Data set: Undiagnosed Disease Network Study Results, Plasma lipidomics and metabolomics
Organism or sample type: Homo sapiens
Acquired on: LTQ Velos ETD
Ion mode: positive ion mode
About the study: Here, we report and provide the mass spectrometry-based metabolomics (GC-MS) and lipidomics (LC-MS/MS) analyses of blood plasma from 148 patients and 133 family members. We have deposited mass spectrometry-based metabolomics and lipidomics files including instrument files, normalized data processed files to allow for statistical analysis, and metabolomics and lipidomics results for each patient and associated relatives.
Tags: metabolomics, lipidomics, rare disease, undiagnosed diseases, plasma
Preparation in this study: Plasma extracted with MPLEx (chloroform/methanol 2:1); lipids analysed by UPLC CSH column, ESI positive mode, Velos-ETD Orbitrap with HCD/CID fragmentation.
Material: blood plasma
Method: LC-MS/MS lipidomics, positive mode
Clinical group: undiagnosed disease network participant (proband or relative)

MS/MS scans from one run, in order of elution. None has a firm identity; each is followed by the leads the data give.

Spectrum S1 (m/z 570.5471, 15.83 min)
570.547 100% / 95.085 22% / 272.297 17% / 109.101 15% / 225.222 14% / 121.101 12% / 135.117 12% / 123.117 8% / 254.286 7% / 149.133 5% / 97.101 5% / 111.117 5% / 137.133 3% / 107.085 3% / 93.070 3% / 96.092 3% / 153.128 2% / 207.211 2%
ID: Low-mass fragments fit 153.128 C10H17O+, 149.133 C11H17+, 137.133 C10H17+, 135.117 C10H15+, 123.117 C9H15+, 121.101 C9H13+, 111.117 C8H15+, 109.101 C8H13+, 107.085 C8H11+, 97.101 C7H13+, 95.085 C7H11+, 93.070 C7H9+.

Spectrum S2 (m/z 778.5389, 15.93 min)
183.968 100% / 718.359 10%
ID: Ion formula probably C44H77NO8P+. A better scan would help confirm this. Much of the strong signal is not assigned to this ion.

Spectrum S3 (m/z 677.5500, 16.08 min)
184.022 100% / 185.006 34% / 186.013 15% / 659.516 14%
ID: Ion formula probably C37H76N2O6P+. What was isolated is the M+2 isotope of that ion.
